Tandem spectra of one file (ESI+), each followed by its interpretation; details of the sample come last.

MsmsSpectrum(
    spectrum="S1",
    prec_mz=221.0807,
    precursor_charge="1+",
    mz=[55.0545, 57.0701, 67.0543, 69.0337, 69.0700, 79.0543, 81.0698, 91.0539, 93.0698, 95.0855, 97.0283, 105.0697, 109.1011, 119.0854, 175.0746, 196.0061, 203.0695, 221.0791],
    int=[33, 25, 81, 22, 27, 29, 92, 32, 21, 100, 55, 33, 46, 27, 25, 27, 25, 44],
    ann=["C4H7+", "C4H9+", "C5H7+", "C4H5O+", "C5H9+", "C6H7+", "C6H9+", "C7H7+", "C7H9+", "", "C5H5O2+", "C8H9+", "", "C9H11+", "C11H11O2+ (CH2O2 lost)", "", "C12H11O3+ (H2O lost)", "precursor"]
)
Ion formula C12H13O4+; adduct and structure open. It comes off at 0.1 min.

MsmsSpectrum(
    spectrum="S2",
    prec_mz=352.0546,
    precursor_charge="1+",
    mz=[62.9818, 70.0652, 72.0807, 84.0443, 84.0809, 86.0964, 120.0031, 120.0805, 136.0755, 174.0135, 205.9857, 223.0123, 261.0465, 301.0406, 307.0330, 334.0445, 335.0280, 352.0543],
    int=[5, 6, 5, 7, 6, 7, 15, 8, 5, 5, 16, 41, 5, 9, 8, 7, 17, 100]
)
Candidate ion formulas, none certain: C12H19ClN3O3S2+ (96% of fragment height). Mass differences fit NH3 to 335.0280, H2O to 334.0445, CH3NO to 307.0330, C5H7NO3 to 223.0123. Small ions: 136.0755 C8H10NO+, 120.0805 C8H10N+, 86.0964 C5H12N+, 84.0809 C5H10N+, 84.0443 C4H6NO+, 72.0807 C4H10N+, 70.0652 C4H8N+. Often a marker: 120.0805 (phenylalanine immonium), 86.0964 (leucine or isoleucine immonium), 84.0443 (glutamate or glutamine fragment); isomers are possible. It comes off at 0.4 min.

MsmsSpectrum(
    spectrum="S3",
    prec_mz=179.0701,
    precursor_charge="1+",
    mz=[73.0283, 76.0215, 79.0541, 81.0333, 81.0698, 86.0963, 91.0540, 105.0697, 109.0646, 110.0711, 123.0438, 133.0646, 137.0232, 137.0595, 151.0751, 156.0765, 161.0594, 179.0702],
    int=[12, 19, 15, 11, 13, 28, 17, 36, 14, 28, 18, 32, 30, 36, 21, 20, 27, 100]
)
Mass differences fit C2H2O to 137.0595, C3H6 to 137.0232, CH2O2 to 133.0646, C2H2O3 to 105.0697. Small ions: 123.0438 C7H7O2+, 110.0711 C5H8N3+, 109.0646 C7H9O+, 105.0697 C8H9+, 91.0540 C7H7+, 81.0698 C6H9+, 81.0333 C5H5O+, 79.0541 C6H7+, 73.0283 C3H5O2+. Often a marker: 110.0711 (histidine immonium), 91.0540 (benzyl or tropylium); isomers are possible. It comes off at 0.5 min.

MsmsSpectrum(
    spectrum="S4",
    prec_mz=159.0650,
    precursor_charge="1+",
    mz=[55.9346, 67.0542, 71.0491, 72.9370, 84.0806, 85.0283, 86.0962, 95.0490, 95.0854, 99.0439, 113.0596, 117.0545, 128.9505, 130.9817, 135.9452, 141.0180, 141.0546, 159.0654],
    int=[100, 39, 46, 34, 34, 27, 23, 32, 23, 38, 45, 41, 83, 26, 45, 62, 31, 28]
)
Mass differences fit C2H2O to 117.0545, CH2O2 to 113.0596, C2H4O2 to 99.0439, CH2O2 + H2O to 95.0490. Small ions: 141.0546 C7H9O3+, 117.0545 C5H9O3+, 113.0596 C6H9O2+, 99.0439 C5H7O2+, 95.0490 C6H7O+, 85.0283 C4H5O2+, 71.0491 C4H7O+, 67.0542 C5H7+. It comes off at 0.6 min.

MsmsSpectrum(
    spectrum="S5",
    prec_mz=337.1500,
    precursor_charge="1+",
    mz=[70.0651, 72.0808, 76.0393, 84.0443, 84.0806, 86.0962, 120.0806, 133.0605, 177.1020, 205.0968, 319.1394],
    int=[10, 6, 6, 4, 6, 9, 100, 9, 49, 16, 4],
    ann=["C4H8N+", "C4H10N+", "C2H6NO2+", "C4H6NO+", "C5H10N+", "C5H12N+", "C8H10N+", "C4H9N2O3+", "C10H13N2O+", "C11H13N2O2+", "C15H19N4O4+ (H2O lost)"]
)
Tentatively NCC(=O)NC(Cc1ccccc1)C(=O)NCC(=O)NCC(=O)O or a related isomer (C15H20N4O5, [M+H]+). It comes off at 0.6 min.
Ranked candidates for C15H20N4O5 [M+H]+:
- NCC(=O)NC(Cc1ccccc1)C(=O)NCC(=O)NCC(=O)O, p=0.51
- other, p=0.49

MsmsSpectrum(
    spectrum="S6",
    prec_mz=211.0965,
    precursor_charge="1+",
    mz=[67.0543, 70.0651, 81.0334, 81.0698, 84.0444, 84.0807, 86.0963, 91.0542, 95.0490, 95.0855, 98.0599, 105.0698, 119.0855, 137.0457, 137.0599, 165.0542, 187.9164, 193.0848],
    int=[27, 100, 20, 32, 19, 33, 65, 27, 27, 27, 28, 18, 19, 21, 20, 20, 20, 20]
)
Mass differences fit C2H6O to 165.0542. Small ions: 137.0599 C8H9O2+, 119.0855 C9H11+, 105.0698 C8H9+, 95.0855 C7H11+, 95.0490 C6H7O+, 91.0542 C7H7+, 81.0698 C6H9+, 81.0334 C5H5O+, 70.0651 C4H8N+, 67.0543 C5H7+. Often a marker: 91.0542 (benzyl or tropylium), 70.0651 (proline immonium); isomers are possible. It comes off at 0.7 min.

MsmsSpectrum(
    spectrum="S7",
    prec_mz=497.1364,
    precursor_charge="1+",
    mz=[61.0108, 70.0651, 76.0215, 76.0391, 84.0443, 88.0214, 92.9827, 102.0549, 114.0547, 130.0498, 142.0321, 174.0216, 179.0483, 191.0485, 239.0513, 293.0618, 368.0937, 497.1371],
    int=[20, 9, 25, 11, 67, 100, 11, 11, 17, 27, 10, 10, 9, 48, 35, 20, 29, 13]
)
Candidate ion formulas, none certain: C17H29N4O9S2+ (100% of fragment height); C25H25N2O7S+ (96% of fragment height). Mass differences fit C5H7NO3 to 368.0937. Small ions: 130.0498 C5H8NO3+, 114.0547 C5H8NO2+, 102.0549 C4H8NO2+, 84.0443 C4H6NO+, 76.0391 C2H6NO2+, 70.0651 C4H8N+. Often a marker: 84.0443 (glutamate or glutamine fragment); isomers are possible. It comes off at 0.7 min.

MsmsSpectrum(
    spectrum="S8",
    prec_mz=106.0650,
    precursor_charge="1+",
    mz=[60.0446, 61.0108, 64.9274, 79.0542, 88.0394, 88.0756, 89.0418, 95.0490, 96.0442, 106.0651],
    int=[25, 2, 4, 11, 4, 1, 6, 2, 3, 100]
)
Tentative composition C7H8N+. It comes off at 0.7 min.

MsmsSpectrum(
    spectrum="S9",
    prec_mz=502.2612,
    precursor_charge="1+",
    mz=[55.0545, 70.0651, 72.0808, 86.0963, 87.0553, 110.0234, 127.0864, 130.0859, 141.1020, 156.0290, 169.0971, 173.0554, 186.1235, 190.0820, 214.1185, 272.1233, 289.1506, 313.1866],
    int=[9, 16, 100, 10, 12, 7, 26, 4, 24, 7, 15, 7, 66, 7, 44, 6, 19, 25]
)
Small ions: 173.0554 C6H9N2O4+, 169.0971 C8H13N2O2+, 156.0290 C6H6NO4+, 141.1020 C7H13N2O+, 127.0864 C6H11N2O+, 110.0234 C5H4NO2+, 87.0553 C3H7N2O+, 86.0963 C5H12N+, 72.0808 C4H10N+, 70.0651 C4H8N+, 55.0545 C4H7+. Often a marker: 70.0651 (proline immonium); isomers are possible. It comes off at 0.7 min.

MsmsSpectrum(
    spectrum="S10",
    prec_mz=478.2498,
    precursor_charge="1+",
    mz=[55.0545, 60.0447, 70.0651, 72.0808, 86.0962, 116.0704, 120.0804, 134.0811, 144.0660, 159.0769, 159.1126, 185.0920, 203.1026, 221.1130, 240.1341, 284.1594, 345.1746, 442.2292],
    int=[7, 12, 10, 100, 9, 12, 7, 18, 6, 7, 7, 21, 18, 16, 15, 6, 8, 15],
    ann=["C4H7+", "C2H6NO+", "C4H8N+", "C4H10N+", "C5H12N+", "C5H10NO2+", "C8H10N+", "C5H12NO3+", "C6H10NO3+", "C6H11N2O3+", "C7H15N2O2+", "C8H13N2O3+", "C8H15N2O4+", "C8H17N2O5+", "C11H18N3O3+", "C13H22N3O4+", "", "C19H32N5O7+ (2 H2O lost)"]
)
C19H36N5O9+; most likely C19H35N5O9 as [M+H]+. No structure assigned. It comes off at 0.7 min.

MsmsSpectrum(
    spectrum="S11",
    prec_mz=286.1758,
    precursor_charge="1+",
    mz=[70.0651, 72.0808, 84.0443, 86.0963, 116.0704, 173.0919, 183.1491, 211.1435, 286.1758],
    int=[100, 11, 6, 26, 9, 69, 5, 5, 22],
    ann=["C4H8N+", "C4H10N+", "C4H6NO+", "C5H12N+", "C5H10NO2+", "C7H13N2O3+", "C10H19N2O+", "C11H19N2O2+ (C2H5NO2 lost)", "precursor"]
)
Tentatively Ile-Pro-Gly, CCC(C)C(N)C(=O)N1CCCC1C(=O)NCC(=O)O or a related isomer (C13H23N3O4, [M+H]+). It comes off at 0.8 min.
Ranked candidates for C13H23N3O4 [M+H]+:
- Leu-Pro-Gly, CC(C)CC(N)C(=O)N1CCCC1C(=O)NCC(=O)O, p=0.30
- Ile-Pro-Gly, CCC(C)C(N)C(=O)N1CCCC1C(=O)NCC(=O)O, p=0.10
- other, p=0.60

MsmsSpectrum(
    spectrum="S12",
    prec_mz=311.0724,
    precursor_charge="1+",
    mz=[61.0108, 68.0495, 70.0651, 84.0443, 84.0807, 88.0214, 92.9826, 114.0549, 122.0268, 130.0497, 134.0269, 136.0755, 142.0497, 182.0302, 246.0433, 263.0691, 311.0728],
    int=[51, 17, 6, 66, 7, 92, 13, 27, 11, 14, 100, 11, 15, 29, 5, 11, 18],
    ann=["C2H5S+", "C4H6N+", "C4H8N+", "C4H6NO+", "C5H10N+", "C3H6NS+", "", "C5H8NO2+", "C3H8NO2S+", "C5H8NO3+", "C4H8NO2S+", "C8H10NO+", "C6H8NO3+", "C5H12NO2S2+", "C9H12NO5S+ (CH7NS lost)", "C9H15N2O5S+ (CH4S lost)", "precursor"]
)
C10H19N2O5S2+; most likely C10H18N2O5S2 as [M+H]+. No structure assigned. It comes off at 0.8 min.
Ranked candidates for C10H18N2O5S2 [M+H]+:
- CSCSCC(NC(=O)CCC(N)C(=O)O)C(=O)O (in silico), p=0.22
- other, p=0.78

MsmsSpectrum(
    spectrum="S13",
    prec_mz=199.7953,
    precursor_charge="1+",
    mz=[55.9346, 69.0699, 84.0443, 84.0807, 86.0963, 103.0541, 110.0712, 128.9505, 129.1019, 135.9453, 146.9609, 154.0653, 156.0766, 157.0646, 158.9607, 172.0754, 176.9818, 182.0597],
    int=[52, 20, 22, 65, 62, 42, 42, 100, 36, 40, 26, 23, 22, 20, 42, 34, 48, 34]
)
No confident match or formula. It comes off at 0.9 min.

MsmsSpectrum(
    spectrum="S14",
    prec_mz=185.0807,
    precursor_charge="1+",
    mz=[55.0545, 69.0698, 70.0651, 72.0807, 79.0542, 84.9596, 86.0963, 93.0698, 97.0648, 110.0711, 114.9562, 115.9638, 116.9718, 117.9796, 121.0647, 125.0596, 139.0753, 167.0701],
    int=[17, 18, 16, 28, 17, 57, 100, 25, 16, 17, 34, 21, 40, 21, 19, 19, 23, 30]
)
Mass differences fit H2O to 167.0701, CH2O2 to 139.0753, C2H4O2 to 125.0596, CH2O2 + H2O to 121.0647. Small ions: 139.0753 C8H11O2+, 125.0596 C7H9O2+, 121.0647 C8H9O+, 110.0711 C5H8N3+, 97.0648 C6H9O+, 93.0698 C7H9+, 79.0542 C6H7+, 69.0698 C5H9+, 55.0545 C4H7+. Often a marker: 110.0711 (histidine immonium); isomers are possible. It comes off at 1.0 min.

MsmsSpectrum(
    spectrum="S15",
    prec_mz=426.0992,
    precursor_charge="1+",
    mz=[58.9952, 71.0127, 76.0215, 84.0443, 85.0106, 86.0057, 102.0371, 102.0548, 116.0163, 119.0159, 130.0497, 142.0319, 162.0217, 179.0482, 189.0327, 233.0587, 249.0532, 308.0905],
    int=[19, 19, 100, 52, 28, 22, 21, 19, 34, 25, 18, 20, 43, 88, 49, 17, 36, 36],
    ann=["C2H3S+", "C3H3O2+", "C2H6NS+", "C4H6NO+", "C4H5S+", "C3H4NS+", "C4H8NS+", "C4H8NO2+", "C4H6NOS+", "C4H7O2S+", "C5H8NO3+", "C6H8NOS+", "C5H8NO3S+", "", "", "C8H13N2O4S+", "C8H13N2O5S+", "C10H18N3O6S+"]
)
C14H24N3O8S2+; most likely C14H23N3O8S2 as [M+H]+. No structure assigned. It comes off at 1.0 min.
Ranked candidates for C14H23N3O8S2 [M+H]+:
- CSC(CC(=O)O)SCC(NC(=O)CCC(N)C(=O)O)C(=O)NCC(=O)O (in silico), p=0.22
- other, p=0.78

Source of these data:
Organism or sample type: Mus musculus
Acquired on: Q Exactive
Sample: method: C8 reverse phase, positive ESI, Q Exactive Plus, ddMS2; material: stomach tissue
Study: Mice GIMap Stomach Positive
MassIVE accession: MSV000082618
